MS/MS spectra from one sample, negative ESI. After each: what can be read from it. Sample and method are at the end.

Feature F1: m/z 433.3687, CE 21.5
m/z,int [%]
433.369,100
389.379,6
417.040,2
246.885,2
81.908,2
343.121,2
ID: Best ion formula, uncertain: C28H49O3-. Eluted at 1034 s.

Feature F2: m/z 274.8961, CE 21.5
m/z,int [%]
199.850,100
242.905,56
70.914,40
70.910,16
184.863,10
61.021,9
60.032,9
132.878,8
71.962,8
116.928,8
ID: Reads as inorganic or metal-containing ion. Estimated probability 0.80. Eluted at 1034 s.

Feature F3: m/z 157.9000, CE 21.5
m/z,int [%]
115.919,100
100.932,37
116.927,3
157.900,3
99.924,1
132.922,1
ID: Reads as inorganic or metal-containing ion. Estimated probability 0.80. Eluted at 1035 s.

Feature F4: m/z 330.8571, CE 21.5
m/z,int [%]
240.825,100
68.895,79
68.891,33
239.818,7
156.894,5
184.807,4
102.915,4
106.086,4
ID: Reads as inorganic or metal-containing ion. Estimated probability 0.65. Eluted at 1035 s.

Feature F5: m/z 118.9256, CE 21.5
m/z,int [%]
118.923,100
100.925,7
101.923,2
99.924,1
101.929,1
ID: Reads as inorganic or metal-containing ion. Estimated probability 0.80. Eluted at 1035 s.

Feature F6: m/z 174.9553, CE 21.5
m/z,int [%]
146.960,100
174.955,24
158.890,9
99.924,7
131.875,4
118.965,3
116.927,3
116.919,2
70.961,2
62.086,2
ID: Reads as inorganic or metal-containing ion. This scan alone may not settle the call. Estimated probability 0.78. Eluted at 1036 s.

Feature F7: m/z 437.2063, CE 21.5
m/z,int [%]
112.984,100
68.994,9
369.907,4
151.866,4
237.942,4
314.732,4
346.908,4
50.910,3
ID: Best ion formula, uncertain: C23H30N2NaO5-. This ion alone may not settle the call. Eluted at 1036 s.

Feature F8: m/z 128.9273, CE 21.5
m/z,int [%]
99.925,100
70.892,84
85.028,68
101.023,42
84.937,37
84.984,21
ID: Reads as inorganic or metal-containing ion. Estimated probability 0.80. The spectrum may be mixed. Eluted at 1036 s.

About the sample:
Species: Solanum lycopersicum
Mass spectrometer: Thermo Q Exactive Plus Orbitrap
Study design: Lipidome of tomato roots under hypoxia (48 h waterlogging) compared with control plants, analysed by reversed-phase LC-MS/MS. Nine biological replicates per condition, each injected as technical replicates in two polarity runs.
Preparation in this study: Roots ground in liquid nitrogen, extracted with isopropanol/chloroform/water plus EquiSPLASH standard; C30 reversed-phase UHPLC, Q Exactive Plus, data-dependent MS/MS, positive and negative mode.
Strain: Moneymaker
Material: roots
Treatment: control (no waterlogging)
Extract: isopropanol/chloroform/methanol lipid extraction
Method: C30 reversed phase, negative mode
Study: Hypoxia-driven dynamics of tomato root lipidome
